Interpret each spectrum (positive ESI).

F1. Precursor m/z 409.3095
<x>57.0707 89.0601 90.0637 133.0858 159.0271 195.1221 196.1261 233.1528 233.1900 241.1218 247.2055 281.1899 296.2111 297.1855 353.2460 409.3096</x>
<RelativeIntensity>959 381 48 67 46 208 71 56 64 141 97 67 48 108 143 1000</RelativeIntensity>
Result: Tentatively CC(C)(C)C1=CC(=C2C=C(C(C)(C)C)C(=O)C(C(C)(C)C)=C2)C=C(C(C)(C)C)C1=O (C28H40O2, [M+H]+). Likely class: Prenol lipids. It comes off at 450 s.
Annotated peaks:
m/z 57.0707 C4H9+
m/z 233.1528 C15H21O2+
m/z 233.1900 C16H25O+
m/z 241.1218 C16H17O2+
m/z 247.2055 C17H27O+
m/z 281.1899 C20H25O+
m/z 297.1855 C20H25O2+
m/z 409.3096 C28H41O2+ precursor
Structure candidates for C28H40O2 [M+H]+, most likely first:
CC(C)(C)C1=CC(=C2C=C(C(C)(C)C)C(=O)C(C(C)(C)C)=C2)C=C(C(C)(C)C)C1=O, p=66%
something else, p=34%

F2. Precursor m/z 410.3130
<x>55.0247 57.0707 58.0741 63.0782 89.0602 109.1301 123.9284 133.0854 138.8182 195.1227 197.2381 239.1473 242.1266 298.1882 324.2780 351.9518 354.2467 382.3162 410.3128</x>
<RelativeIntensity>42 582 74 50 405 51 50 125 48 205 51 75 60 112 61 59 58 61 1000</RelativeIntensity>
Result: Tentatively CC(C)(C)C1=CC(=C2C=C(C(C)(C)C)C(=O)C(C(C)(C)C)=C2)C=C(C(C)(C)C)C1=O (C28H40O2, [M+H]+). The selected precursor is its M+1 isotope peak. It comes off at 451 s.

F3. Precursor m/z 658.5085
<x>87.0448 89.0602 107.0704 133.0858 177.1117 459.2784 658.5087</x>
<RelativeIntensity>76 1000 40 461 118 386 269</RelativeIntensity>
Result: Ion C33H72NO11+, likely [M+NH4]+ of C33H68O11; structure open. Likely class: Organooxygen compounds. It comes off at 450 s.
Annotated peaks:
m/z 87.0448 C4H7O2+
m/z 89.0602 C4H9O2+
m/z 107.0704 C4H11O3+
m/z 133.0858 C6H13O3+
m/z 177.1117 C8H17O4+
m/z 459.2784 C20H43O11+
m/z 658.5087 C33H72NO11+ precursor
Structure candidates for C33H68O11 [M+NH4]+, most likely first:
C13-Alcohol-10-ethoxylate, CCCCCCCCCCCCCOCCOCCOCCOCCOCCOCCOCCOCCOCCOCCO, p=23%
CCCCCCCCCCCC(C)OCCOCCOCCOCCOCCOCCOCCOCCOCCOCCO, p=20%
CC(C)CCCCCCCCCCOCCOCCOCCOCCOCCOCCOCCOCCOCCOCCO, p=5%
something else, p=52%

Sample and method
Source: Solanum tuberosum
Mass spectrometer: Orbitrap
Material: tuber skin (periderm)
Extract: methanol with 1% acetic acid
Keywords: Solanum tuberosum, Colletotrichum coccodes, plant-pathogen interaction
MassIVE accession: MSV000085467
